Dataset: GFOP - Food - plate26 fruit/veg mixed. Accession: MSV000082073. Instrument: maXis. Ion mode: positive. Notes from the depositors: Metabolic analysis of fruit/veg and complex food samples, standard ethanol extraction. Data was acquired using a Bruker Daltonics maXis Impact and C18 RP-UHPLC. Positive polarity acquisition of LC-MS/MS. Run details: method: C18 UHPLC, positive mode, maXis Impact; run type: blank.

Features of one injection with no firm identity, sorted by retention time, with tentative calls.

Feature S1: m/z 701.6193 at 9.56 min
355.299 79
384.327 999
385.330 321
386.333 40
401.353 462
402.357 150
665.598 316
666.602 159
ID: Best ion formula, uncertain: C44H81N2O4+. Estimated probability 0.67.
Fragment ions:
  355.299 = C25H39O+
  384.327 = C26H42NO+
  401.353 = C26H45N2O+
  665.598 = C44H77N2O2+
Ranked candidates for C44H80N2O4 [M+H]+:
  CCCCCCC(O)CCCCCCCCCCC(=O)NCc1cccc(CNC(=O)CCCCCCCCCCC(O)CCCCCC)c1: 0.28
  CCCCCCC(O)CCCCCCCCCCC(=O)NCc1ccc(CNC(=O)CCCCCCCCCCC(O)CCCCCC)cc1: 0.17
  CCCCCCCC(O)CCCCCCCCCC(=O)NCc1cccc(CNC(=O)CCCCCCCCCC(O)CCCCCCC)c1: 0.03
  none of these: 0.52

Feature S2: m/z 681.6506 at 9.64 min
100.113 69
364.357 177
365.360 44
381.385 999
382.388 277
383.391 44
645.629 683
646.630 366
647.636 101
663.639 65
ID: Tentatively CCCCCCC(O)CCCCCCCCCCC(=O)NCCCCCCNC(=O)CCCCCCCCCCC(O)CCCCCC or a related isomer (C42H84N2O4, [M+H]+). Estimated probability 0.51.
Fragment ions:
  100.113 = C6H14N+
  364.357 = C24H46NO+
  381.385 = C24H49N2O+
  645.629 = C42H81N2O2+
  663.639 = C42H83N2O3+
Ranked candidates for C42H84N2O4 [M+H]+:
  CCCCCCC(O)CCCCCCCCCCC(=O)NCCCCCCNC(=O)CCCCCCCCCCC(O)CCCCCC: 0.51
  CCCCCCCCC(O)CCCCCCCCC(=O)NCCCCCCNC(=O)CCCCCCCCC(O)CCCCCCCC: 0.04
  none of these: 0.45

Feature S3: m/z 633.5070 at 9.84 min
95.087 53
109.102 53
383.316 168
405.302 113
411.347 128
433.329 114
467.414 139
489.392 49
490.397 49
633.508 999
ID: C37H70NaO6+; most likely C37H70O6 as [M+Na]+. No structure assigned. Class: Glycerolipids. A better scan would help confirm this. Estimated probability 0.92.
Fragment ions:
  95.087 = C7H11+
  109.102 = C8H13+
  383.316 = C23H43O4+
  433.329 = C25H46NaO4+
  489.392 = C29H54NaO4+
  633.508 = C37H70NaO6+ (precursor)

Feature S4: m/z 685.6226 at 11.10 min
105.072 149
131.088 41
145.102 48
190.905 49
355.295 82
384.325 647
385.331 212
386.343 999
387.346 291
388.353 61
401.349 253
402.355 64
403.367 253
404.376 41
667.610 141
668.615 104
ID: Best ion formula, uncertain: C44H81N2O3+. Estimated probability 0.59.
Fragment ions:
  145.102 = C11H13+
  384.325 = C26H42NO+
  386.343 = C26H44NO+
  388.353 = C26H46NO+
  401.349 = C26H45N2O+
  403.367 = C26H47N2O+
  667.610 = C44H79N2O2+
Ranked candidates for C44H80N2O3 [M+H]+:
  CCCCCCCCCCCCCCCCCC(=O)NCc1cccc(CNC(=O)CCCCCCCCCCC(O)CCCCCC)c1: 0.26
  none of these: 0.74

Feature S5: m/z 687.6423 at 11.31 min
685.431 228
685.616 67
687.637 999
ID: The ion is C42H84N2NaO3+. This ion alone may not settle the call.

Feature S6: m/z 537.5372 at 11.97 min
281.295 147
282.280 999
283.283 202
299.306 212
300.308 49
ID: Tentatively N-[2-(hexadecanoylamino)ethyl]hexadecanamide, CCCCCCCCCCCCCCCC(=O)NCCNC(=O)CCCCCCCCCCCCCCC or a related isomer (C34H68N2O2, [M+H]+). Class: Fatty Acyls. Estimated probability 0.68.
Fragment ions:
  281.295 = C18H37N2+
  282.280 = C18H36NO+
  299.306 = C18H39N2O+
Ranked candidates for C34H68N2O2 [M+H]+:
  N-[2-(hexadecanoylamino)ethyl]hexadecanamide, CCCCCCCCCCCCCCCC(=O)NCCNC(=O)CCCCCCCCCCCCCCC: 0.68
  none of these: 0.32

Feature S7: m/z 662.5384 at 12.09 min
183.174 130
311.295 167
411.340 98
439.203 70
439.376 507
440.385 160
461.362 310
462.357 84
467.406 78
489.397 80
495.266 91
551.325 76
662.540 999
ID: Ranked ion formulas (unconfirmed): C40H72NO6+ (74% of fragment height). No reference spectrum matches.

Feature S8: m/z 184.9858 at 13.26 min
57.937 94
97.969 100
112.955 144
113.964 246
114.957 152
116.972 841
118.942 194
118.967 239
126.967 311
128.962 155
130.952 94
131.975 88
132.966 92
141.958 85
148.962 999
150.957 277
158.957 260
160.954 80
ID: Likely inorganic or metal-containing ion. Estimated probability 0.80.

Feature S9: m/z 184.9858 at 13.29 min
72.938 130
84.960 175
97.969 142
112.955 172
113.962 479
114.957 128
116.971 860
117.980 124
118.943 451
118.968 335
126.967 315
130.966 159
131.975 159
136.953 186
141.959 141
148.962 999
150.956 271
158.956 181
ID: Likely inorganic or metal-containing ion. Estimated probability 0.80.
